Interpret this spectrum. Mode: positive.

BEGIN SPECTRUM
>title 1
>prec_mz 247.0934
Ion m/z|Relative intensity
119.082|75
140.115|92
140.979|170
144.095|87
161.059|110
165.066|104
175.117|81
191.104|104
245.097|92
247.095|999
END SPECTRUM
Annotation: Tentative composition C12H16NaO4+. RT 3.6 min.

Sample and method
Species: Homo sapiens
Instrument: maXis
Material: feces
Study: Danone fermentation study
Keywords: fecal, fermentation, fermented foods
